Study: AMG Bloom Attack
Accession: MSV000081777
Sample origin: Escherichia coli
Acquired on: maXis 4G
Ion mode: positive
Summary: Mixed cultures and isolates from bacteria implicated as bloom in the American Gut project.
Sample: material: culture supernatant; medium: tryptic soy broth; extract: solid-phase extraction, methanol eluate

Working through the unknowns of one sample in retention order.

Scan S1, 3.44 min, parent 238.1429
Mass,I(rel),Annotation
238.1434,100,C13H20NO3+ precursor
178.1222,75,C11H16NO+
136.1108,20,C9H14N+
179.1249,16,
109.0610,16,
148.0751,12,C9H10NO+
179.1039,10,
220.0658,8,
215.0801,7,
122.0968,6,C8H12N+
197.1395,6,
119.0582,6,
173.1302,6,
98.0627,5,
219.1360,5,
165.0862,5,
175.1195,5,
177.1549,5,
126.0548,4,C6H8NO2+
155.0658,4,
236.1196,4,
ID: C13H20NO3+; most likely C13H19NO3 as [M+H]+. No structure assigned. A better scan would help confirm this.

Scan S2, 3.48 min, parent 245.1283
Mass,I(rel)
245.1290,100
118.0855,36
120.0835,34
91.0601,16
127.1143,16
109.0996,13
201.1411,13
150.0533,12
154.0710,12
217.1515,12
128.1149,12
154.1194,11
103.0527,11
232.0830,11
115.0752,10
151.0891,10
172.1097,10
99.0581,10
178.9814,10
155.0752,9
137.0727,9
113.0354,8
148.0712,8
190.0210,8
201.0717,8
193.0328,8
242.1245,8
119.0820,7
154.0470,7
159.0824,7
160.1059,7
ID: [M+H]+ of C14H16N2O2; a weak lead is cyclo(L-Phe-D-Pro), O=C1NC(Cc2ccccc2)C(=O)N2CCCC12 or something close to it.

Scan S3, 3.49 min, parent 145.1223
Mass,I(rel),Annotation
145.1216,100,C8H17O2+ precursor
89.0594,53,
103.0745,30,C5H11O2+
122.0205,6,
83.0516,6,
107.0699,6,
75.0424,5,
87.0427,3,C4H7O2+
84.9591,3,
97.0647,3,C6H9O+
104.0789,3,
101.0588,3,C5H9O2+
121.0847,2,
97.0239,2,
85.0649,2,
125.0937,2,
109.1080,2,
115.0745,2,
83.0827,2,
ID: C8H17O2+; most likely C8H16O2 as [M+H]+. No structure assigned. A better scan would help confirm this.
Chance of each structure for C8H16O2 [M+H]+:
octanoate, CCCCCCCC(=O)O, p=0.30
Hexyl acetate, CCCCCCOC(C)=O, p=0.12
Methyl heptanoate, CCCCCCC(=O)OC, p=0.10
not listed, p=0.48

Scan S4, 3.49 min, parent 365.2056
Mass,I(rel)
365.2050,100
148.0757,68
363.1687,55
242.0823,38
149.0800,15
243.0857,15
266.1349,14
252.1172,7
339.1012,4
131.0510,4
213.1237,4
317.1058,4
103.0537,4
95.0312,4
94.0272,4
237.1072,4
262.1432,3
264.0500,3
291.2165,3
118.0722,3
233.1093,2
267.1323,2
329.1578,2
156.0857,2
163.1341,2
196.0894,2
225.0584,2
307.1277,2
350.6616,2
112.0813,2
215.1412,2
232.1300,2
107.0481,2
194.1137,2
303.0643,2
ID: Best ion formula, uncertain: C17H30N2NaO5+. Another ion of the same compound would help confirm this.

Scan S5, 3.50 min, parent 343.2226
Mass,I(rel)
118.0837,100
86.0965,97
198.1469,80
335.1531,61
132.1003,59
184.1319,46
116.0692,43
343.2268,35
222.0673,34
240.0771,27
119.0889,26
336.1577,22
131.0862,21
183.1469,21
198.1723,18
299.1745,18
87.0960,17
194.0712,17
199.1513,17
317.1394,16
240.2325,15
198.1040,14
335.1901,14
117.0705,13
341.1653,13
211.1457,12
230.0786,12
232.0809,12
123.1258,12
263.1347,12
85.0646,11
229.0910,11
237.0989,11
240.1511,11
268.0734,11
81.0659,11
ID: Best ion formula, uncertain: C17H31N2O5+.

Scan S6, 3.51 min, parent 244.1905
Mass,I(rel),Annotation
118.0853,100,C5H12NO2+
127.1111,51,C8H15O+
120.0777,28,
242.1275,27,
154.0751,26,
233.1335,24,
215.1397,18,
119.0879,15,
181.0930,14,
81.0701,13,C6H9+
227.1913,13,
160.0752,13,
121.1093,12,
132.0921,12,C10H12+•
213.2425,12,
225.1038,11,
242.0057,11,
176.0716,10,
172.1076,9,
197.0845,9,
123.0818,9,
121.0822,7,
198.1820,6,
144.9930,6,
241.1932,5,
ID: [M+H]+ of C13H25NO3; a weak lead is Val-C8:0, CCCCCCCC(=O)NC(C(=O)O)C(C)C or something close to it. Class: Carboxylic acids and derivatives.
Chance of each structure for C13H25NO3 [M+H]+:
Val-C8:0, CCCCCCCC(=O)NC(C(=O)O)C(C)C, p=0.22
2-(octanoylamino)pentanoic acid, CCCCCCCC(=O)NC(CCC)C(=O)O, p=0.08
not listed, p=0.70

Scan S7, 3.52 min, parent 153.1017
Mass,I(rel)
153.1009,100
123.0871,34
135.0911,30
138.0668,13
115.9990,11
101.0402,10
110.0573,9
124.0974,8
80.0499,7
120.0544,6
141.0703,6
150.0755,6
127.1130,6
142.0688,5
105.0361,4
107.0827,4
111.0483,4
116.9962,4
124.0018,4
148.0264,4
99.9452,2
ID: Ion formula C8H13N2O+; adduct and structure open. A better scan would help confirm this.

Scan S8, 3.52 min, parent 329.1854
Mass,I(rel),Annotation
148.0744,100,C9H10NO+
208.0974,93,C14H12N2+•
329.1844,81,
149.0785,12,
94.0281,8,C5H4NO+
209.0988,7,
86.0953,4,C5H12N+
ID: Best ion formula, uncertain: C19H25N2O3+.

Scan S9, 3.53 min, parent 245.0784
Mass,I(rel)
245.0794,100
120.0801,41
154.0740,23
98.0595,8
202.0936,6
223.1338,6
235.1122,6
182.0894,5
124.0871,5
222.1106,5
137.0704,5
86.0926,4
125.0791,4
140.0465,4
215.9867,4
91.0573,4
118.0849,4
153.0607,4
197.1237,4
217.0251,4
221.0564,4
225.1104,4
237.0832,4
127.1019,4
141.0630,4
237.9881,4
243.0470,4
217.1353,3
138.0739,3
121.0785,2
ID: Low-mass fragments fit 118.0849 C5H12NO2+.

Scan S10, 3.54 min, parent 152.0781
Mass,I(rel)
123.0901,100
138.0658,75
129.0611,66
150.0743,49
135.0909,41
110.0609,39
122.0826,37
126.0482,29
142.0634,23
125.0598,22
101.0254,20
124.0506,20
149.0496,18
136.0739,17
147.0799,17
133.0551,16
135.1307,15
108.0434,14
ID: Unknown.

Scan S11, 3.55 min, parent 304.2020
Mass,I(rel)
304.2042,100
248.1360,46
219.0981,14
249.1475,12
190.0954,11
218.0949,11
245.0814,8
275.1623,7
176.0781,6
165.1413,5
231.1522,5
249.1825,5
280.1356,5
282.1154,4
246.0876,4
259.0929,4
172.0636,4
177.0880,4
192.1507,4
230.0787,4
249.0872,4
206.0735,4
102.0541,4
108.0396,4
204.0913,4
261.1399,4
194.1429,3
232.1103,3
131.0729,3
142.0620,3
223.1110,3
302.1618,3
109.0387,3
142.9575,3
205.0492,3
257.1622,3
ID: Low-mass fragments fit 109.0387 C5H5N2O+, 102.0541 C4H8NO2+.

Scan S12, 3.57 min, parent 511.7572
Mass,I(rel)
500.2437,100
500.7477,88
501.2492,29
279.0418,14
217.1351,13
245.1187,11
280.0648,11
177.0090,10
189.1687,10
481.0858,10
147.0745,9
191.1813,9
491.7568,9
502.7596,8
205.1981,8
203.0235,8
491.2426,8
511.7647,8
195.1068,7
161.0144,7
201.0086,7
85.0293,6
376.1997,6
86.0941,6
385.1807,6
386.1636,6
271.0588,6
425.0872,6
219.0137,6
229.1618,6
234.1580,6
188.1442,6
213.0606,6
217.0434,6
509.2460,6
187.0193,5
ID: Low-mass fragments fit 147.0745 C5H11N2O3+.

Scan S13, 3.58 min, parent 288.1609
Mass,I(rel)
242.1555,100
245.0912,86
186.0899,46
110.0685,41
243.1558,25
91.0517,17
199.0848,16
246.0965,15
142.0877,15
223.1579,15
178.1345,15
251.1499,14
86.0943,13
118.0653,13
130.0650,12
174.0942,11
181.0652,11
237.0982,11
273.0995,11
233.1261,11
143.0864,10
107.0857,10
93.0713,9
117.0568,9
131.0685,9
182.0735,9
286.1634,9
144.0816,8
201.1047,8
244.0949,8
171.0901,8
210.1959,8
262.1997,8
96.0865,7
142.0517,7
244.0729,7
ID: Ion formula C17H22NO3+; adduct and structure open. A better scan would help confirm this.

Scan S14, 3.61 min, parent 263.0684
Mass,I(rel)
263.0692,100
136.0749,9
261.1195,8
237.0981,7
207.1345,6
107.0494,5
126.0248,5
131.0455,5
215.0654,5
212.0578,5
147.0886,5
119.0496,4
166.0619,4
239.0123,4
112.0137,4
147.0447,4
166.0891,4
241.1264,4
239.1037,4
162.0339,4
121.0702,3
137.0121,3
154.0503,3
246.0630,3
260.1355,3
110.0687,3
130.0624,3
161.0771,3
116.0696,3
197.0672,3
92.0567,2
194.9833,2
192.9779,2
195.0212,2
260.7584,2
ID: Low-mass fragments fit 116.0696 C5H10NO2+, 107.0494 C7H7O+.

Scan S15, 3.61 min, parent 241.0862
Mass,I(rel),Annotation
209.0594,100,C14H9O2+
210.0639,18,
152.0630,14,
153.0699,9,C12H9+
ID: Likely Methyl 2-benzoylbenzoate, COC(=O)c1ccccc1C(=O)c1ccccc1 (C15H12O3, [M+H]+). Class: Benzene and substituted derivatives.
Chance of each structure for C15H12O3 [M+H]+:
Methyl 2-benzoylbenzoate, COC(=O)c1ccccc1C(=O)c1ccccc1, p=0.78
not listed, p=0.22

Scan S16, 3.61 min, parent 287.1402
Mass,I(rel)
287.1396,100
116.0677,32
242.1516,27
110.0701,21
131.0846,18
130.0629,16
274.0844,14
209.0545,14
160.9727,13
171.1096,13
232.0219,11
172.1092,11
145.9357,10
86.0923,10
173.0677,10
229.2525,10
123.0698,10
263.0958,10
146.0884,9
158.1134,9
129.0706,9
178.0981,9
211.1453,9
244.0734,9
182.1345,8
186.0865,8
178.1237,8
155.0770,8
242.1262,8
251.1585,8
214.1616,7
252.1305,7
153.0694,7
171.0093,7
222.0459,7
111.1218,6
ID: Best ion formula, uncertain: C16H19N2O3+. A better scan would help confirm this. Much of the strong signal is not assigned to this ion.
